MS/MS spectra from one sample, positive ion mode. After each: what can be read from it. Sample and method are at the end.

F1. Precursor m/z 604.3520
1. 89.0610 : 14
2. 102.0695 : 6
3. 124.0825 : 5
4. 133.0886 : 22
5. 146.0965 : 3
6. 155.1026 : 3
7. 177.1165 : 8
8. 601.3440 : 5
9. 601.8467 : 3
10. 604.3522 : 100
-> Formula: undetermined. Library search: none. Elutes at 277 s.

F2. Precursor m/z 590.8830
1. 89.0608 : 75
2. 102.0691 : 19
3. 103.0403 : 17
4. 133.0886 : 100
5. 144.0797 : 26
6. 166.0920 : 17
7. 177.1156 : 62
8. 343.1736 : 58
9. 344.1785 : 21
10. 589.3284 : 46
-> By mass alone: 144.0797 C10H10N+. Formula: undetermined. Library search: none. Elutes at 277 s.

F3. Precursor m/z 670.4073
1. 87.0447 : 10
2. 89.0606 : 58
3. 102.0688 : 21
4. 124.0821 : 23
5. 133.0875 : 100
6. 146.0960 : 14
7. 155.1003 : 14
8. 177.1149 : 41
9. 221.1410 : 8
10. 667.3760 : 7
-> By mass alone: 89.0606 C4H9O2+, 87.0447 C4H7O2+. Commonly read as 89.0606 (polyethylene glycol unit), though other structures fit. Formula: undetermined. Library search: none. Elutes at 283 s.

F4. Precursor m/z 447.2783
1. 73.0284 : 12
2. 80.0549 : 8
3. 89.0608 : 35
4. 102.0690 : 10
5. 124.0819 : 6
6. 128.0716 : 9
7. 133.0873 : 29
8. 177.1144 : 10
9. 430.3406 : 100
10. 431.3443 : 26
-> By mass alone: 73.0284 C3H5O2+. Formula: undetermined. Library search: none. Elutes at 283 s.

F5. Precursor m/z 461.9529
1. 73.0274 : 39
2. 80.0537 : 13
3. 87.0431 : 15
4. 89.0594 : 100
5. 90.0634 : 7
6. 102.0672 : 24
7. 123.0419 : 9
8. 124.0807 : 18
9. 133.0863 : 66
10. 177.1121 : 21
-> By mass alone: 89.0594 C4H9O2+, 87.0431 C4H7O2+, 73.0274 C3H5O2+. Commonly read as 89.0594 (polyethylene glycol unit), though other structures fit. Formula: undetermined. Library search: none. Elutes at 286 s.

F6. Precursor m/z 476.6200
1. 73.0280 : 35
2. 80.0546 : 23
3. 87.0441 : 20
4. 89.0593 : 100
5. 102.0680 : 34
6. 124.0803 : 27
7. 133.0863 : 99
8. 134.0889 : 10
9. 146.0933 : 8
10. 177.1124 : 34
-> By mass alone: 89.0593 C4H9O2+, 87.0441 C4H7O2+, 73.0280 C3H5O2+. Commonly read as 89.0593 (polyethylene glycol unit), though other structures fit. Formula: undetermined. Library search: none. Elutes at 286 s.

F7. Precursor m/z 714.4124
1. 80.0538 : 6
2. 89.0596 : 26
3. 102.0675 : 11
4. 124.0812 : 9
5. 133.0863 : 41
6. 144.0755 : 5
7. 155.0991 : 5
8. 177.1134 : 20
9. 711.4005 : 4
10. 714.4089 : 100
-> By mass alone: 89.0596 C4H9O2+. Commonly read as 89.0596 (polyethylene glycol unit), though other structures fit. Formula: undetermined. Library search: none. Elutes at 287 s.

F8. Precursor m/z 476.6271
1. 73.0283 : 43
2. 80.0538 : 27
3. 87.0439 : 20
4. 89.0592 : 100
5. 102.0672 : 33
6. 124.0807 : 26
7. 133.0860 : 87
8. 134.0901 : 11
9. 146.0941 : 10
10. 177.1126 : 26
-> By mass alone: 89.0592 C4H9O2+, 87.0439 C4H7O2+, 73.0283 C3H5O2+. Commonly read as 89.0592 (polyethylene glycol unit), though other structures fit. Formula: undetermined. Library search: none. Elutes at 287 s.

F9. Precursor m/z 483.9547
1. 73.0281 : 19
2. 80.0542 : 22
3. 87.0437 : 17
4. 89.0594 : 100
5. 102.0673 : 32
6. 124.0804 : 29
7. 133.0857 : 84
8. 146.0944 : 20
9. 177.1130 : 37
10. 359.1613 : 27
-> By mass alone: 89.0594 C4H9O2+, 87.0437 C4H7O2+, 73.0281 C3H5O2+. Commonly read as 89.0594 (polyethylene glycol unit), though other structures fit. Formula: undetermined. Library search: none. Elutes at 288 s.

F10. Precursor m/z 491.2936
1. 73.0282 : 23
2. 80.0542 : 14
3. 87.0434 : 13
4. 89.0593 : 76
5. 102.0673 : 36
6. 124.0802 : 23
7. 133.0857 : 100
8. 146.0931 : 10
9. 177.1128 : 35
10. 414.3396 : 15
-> Ion formula probably C28H43O7+. This scan alone may not settle the call. Elutes at 288 s.
Chance of each structure: CA Succinoyl AP1 5, CC(CCC(=O)O)C1CCC2C3C(O)CC4CC(OC(=O)CCC(=O)O)CCC4(C)C3CC(O)C12C as [M+H-H2O]+ (0.08); CC(CCC(=O)O)C1CCC2C3C(=O)CC4CC(OC(=O)CCC(=O)O)CCC4(C)C3CCC12C as [M+H]+ (0.05); CC(CCC(=O)O)C1CCC2C3C(OC(=O)CCC(=O)O)CC4CC(=O)CCC4(C)C3CCC12C as [M+H]+ (0.03); not listed (0.84)

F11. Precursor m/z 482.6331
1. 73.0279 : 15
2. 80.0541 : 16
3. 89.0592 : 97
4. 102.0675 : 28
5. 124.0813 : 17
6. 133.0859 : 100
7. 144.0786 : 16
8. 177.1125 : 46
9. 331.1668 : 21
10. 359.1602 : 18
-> By mass alone: 89.0592 C4H9O2+, 73.0279 C3H5O2+. Commonly read as 89.0592 (polyethylene glycol unit), though other structures fit. Formula: undetermined. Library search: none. Elutes at 288 s.

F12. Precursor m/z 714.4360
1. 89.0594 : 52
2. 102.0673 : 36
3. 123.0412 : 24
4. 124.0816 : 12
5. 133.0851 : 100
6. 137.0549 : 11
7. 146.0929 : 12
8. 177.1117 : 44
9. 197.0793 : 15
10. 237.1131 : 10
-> By mass alone: 89.0594 C4H9O2+. Commonly read as 89.0594 (polyethylene glycol unit), though other structures fit. Formula: undetermined. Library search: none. Elutes at 288 s.

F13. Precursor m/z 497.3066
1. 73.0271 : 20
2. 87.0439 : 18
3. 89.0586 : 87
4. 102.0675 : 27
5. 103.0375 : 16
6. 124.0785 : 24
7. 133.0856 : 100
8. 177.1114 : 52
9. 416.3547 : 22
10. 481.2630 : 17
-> By mass alone: 103.0375 C4H7O3+, 89.0586 C4H9O2+, 87.0439 C4H7O2+, 73.0271 C3H5O2+. Commonly read as 89.0586 (polyethylene glycol unit), though other structures fit. Formula: undetermined. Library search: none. Elutes at 290 s.

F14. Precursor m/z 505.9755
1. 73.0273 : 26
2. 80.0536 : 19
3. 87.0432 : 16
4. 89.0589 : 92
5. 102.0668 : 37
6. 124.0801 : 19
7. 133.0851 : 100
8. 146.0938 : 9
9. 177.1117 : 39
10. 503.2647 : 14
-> By mass alone: 89.0589 C4H9O2+, 87.0432 C4H7O2+, 73.0273 C3H5O2+. Commonly read as 89.0589 (polyethylene glycol unit), though other structures fit. Formula: undetermined. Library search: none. Elutes at 291 s.

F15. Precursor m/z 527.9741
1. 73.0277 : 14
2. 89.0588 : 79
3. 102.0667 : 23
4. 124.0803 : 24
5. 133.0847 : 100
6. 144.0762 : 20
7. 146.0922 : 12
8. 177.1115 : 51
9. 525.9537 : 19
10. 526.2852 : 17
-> By mass alone: 89.0588 C4H9O2+, 73.0277 C3H5O2+. Commonly read as 89.0588 (polyethylene glycol unit), though other structures fit. Formula: undetermined. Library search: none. Elutes at 291 s.

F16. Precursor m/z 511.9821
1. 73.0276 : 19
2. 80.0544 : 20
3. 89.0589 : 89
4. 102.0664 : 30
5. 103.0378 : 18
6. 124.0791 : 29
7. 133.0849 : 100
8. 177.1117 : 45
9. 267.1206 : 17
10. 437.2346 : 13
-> By mass alone: 89.0589 C4H9O2+, 73.0276 C3H5O2+. Commonly read as 89.0589 (polyethylene glycol unit), though other structures fit. Formula: undetermined. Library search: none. Elutes at 292 s.

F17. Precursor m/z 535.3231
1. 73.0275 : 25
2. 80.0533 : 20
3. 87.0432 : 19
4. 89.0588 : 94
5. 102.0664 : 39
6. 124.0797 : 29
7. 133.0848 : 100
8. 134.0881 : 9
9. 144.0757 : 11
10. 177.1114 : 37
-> By mass alone: 89.0588 C4H9O2+, 87.0432 C4H7O2+, 73.0275 C3H5O2+. Commonly read as 89.0588 (polyethylene glycol unit), though other structures fit. Formula: undetermined. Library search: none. Elutes at 292 s.

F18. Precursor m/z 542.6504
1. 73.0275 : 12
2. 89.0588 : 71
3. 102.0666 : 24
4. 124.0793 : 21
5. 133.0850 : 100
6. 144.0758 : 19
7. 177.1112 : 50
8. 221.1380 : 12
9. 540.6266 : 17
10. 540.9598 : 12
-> By mass alone: 89.0588 C4H9O2+, 73.0275 C3H5O2+. Commonly read as 89.0588 (polyethylene glycol unit), though other structures fit. Formula: undetermined. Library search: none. Elutes at 293 s.

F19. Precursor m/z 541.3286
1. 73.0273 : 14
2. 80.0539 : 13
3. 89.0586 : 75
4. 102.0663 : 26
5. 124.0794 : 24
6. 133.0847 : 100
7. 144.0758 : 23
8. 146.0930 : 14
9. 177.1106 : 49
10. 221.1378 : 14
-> By mass alone: 89.0586 C4H9O2+, 73.0273 C3H5O2+. Commonly read as 89.0586 (polyethylene glycol unit), though other structures fit. Formula: undetermined. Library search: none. Elutes at 293 s.

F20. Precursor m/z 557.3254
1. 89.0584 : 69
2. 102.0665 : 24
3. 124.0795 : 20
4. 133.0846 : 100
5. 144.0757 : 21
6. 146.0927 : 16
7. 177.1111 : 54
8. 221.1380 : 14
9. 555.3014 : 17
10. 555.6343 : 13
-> By mass alone: 89.0584 C4H9O2+. Commonly read as 89.0584 (polyethylene glycol unit), though other structures fit. Formula: undetermined. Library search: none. Elutes at 294 s.

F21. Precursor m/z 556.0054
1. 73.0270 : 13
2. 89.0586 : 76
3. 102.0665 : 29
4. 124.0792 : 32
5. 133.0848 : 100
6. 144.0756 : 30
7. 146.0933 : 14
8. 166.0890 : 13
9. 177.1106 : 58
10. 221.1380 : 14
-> By mass alone: 89.0586 C4H9O2+, 73.0270 C3H5O2+. Commonly read as 89.0586 (polyethylene glycol unit), though other structures fit. Formula: undetermined. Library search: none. Elutes at 295 s.

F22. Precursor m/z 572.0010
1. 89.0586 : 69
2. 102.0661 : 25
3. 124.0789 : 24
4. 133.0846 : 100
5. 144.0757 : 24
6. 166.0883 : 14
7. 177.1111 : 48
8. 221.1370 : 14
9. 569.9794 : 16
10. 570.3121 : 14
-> By mass alone: 89.0586 C4H9O2+. Commonly read as 89.0586 (polyethylene glycol unit), though other structures fit. Formula: undetermined. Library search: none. Elutes at 296 s.

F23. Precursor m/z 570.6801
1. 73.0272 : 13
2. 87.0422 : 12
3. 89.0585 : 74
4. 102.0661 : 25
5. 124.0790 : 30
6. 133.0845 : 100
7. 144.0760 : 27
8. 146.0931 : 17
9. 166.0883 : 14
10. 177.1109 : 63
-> By mass alone: 89.0585 C4H9O2+, 87.0422 C4H7O2+, 73.0272 C3H5O2+. Commonly read as 89.0585 (polyethylene glycol unit), though other structures fit. Formula: undetermined. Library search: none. Elutes at 296 s.

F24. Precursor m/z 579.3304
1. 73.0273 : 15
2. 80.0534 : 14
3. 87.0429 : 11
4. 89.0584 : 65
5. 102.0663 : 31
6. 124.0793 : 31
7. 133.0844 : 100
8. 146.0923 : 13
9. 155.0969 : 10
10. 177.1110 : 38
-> By mass alone: 89.0584 C4H9O2+, 87.0429 C4H7O2+, 73.0273 C3H5O2+. Commonly read as 89.0584 (polyethylene glycol unit), though other structures fit. Formula: undetermined. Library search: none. Elutes at 296 s.

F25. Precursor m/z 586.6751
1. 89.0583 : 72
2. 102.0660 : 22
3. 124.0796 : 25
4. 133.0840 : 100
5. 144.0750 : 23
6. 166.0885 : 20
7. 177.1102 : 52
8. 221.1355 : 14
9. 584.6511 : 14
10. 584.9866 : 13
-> By mass alone: 89.0583 C4H9O2+. Commonly read as 89.0583 (polyethylene glycol unit), though other structures fit. Formula: undetermined. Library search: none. Elutes at 297 s.

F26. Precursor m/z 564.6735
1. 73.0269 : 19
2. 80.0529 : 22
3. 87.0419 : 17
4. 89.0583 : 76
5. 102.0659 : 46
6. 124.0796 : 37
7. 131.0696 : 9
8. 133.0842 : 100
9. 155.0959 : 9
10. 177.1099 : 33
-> By mass alone: 89.0583 C4H9O2+, 87.0419 C4H7O2+, 73.0269 C3H5O2+. Commonly read as 89.0583 (polyethylene glycol unit), though other structures fit. Formula: undetermined. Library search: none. Elutes at 298 s.

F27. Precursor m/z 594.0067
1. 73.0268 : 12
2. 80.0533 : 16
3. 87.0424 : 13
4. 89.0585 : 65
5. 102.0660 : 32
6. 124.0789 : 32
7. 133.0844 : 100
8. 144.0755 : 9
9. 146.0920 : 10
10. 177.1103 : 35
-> By mass alone: 89.0585 C4H9O2+, 87.0424 C4H7O2+, 73.0268 C3H5O2+. Commonly read as 89.0585 (polyethylene glycol unit), though other structures fit. Formula: undetermined. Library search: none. Elutes at 298 s.

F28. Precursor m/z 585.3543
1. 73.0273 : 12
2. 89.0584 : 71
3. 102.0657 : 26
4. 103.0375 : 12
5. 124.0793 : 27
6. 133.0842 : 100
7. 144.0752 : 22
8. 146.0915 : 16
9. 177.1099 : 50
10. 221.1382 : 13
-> By mass alone: 103.0375 C4H7O3+, 89.0584 C4H9O2+, 73.0273 C3H5O2+. Commonly read as 89.0584 (polyethylene glycol unit), though other structures fit. Formula: undetermined. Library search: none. Elutes at 298 s.

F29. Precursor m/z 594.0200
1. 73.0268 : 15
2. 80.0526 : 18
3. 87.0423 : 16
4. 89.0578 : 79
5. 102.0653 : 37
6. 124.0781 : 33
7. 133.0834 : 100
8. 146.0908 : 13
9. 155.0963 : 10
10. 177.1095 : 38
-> By mass alone: 89.0578 C4H9O2+, 87.0423 C4H7O2+, 73.0268 C3H5O2+. Commonly read as 89.0578 (polyethylene glycol unit), though other structures fit. Formula: undetermined. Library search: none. Elutes at 299 s.

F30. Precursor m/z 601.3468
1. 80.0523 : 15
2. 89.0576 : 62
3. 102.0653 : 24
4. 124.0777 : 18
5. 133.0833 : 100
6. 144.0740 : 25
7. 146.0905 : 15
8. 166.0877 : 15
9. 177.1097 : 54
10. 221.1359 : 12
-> By mass alone: 89.0576 C4H9O2+. Commonly read as 89.0576 (polyethylene glycol unit), though other structures fit. Formula: undetermined. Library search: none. Elutes at 299 s.

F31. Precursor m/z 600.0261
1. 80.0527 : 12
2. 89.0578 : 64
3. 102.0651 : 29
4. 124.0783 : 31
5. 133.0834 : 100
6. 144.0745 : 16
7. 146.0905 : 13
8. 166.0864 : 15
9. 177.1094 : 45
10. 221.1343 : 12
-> By mass alone: 89.0578 C4H9O2+. Commonly read as 89.0578 (polyethylene glycol unit), though other structures fit. Formula: undetermined. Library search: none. Elutes at 300 s.

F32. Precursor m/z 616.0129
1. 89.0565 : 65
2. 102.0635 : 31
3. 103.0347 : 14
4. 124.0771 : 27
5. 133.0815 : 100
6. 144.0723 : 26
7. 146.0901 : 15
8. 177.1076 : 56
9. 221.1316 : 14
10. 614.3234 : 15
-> By mass alone: 102.0635 C3H8N3O+. Formula: undetermined. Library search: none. Elutes at 301 s.

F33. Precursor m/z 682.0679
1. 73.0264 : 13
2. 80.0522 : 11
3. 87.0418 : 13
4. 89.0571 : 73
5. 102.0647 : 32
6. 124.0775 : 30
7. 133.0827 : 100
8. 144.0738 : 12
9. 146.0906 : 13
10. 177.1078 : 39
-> By mass alone: 144.0738 C5H10N3O2+, 89.0571 C4H9O2+, 87.0418 C4H7O2+, 73.0264 C3H5O2+. Commonly read as 89.0571 (polyethylene glycol unit), though other structures fit. Formula: undetermined. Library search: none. Elutes at 305 s.

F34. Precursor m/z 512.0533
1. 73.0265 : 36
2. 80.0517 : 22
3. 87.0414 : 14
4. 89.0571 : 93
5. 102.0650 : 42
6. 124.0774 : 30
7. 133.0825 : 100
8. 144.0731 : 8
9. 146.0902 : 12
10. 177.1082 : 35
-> By mass alone: 89.0571 C4H9O2+, 87.0414 C4H7O2+, 73.0265 C3H5O2+. Commonly read as 89.0571 (polyethylene glycol unit), though other structures fit. Formula: undetermined. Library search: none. Elutes at 305 s.

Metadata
Organism listed for the study: Homo sapiens
Instrument: maXis
Preparation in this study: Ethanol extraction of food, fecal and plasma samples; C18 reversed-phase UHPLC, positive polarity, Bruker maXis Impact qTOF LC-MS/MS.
Sample: method: C18 RP-UHPLC, positive polarity, Bruker maXis Impact; extract: ethanol
Data set: CIAO C18-LC-MS/MS Positive Polarity
Keywords: fecal, plasma, food
Repository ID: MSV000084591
